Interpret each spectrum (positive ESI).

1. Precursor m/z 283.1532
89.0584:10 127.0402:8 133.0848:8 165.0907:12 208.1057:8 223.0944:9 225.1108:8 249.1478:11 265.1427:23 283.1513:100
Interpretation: Precursor loses H2O to 265.1427. Retention 2.2 min.

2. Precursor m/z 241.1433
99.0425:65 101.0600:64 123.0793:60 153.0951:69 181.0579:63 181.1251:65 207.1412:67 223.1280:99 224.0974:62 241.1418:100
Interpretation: Tentative composition C13H21O4+. Some main peaks are unassigned, so the spectrum may be mixed. Retention 2.2 min.

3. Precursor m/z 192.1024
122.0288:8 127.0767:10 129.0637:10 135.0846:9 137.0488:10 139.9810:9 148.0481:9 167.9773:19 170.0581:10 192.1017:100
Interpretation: Tentative composition C11H14NO2+. Retention 2.3 min.

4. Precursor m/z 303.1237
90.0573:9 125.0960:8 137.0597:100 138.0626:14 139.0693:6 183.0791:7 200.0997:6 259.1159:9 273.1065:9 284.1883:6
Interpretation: C17H19O5+; most likely C17H18O5 as [M+H]+. No structure assigned. Retention 2.2 min.

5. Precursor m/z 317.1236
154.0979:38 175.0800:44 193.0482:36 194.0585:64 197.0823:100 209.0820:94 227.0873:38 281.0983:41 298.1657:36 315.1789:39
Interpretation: Tentative composition C14H21O8+. A better scan would help confirm this. Retention 2.3 min.

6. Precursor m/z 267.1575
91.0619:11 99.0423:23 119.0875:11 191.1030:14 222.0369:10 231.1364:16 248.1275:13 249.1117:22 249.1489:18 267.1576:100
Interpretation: Precursor loses 2 H2O to 231.1364. Tentative composition C15H23O4+. This spectrum alone may not be enough to confirm it. Retention 2.3 min.

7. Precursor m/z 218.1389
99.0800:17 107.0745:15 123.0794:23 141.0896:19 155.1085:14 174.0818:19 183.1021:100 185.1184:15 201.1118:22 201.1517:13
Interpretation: Precursor loses NH3 to 201.1118, H2O + NH3 to 183.1021. Composition C10H20NO4+; not identified further. Retention 2.3 min.

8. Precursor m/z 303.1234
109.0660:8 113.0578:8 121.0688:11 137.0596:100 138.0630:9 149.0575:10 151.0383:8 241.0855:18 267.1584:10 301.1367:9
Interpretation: C17H19O5+; most likely C17H18O5 as [M+H]+. No structure assigned. Retention 2.3 min.

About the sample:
Listed for the study as a whole: Homo sapiens, environmental samples
Mass spectrometer: maXis
Preparation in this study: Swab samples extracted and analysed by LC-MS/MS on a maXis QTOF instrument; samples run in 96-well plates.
Material: house floor surface
Data set: Amazon skin and environmental samples
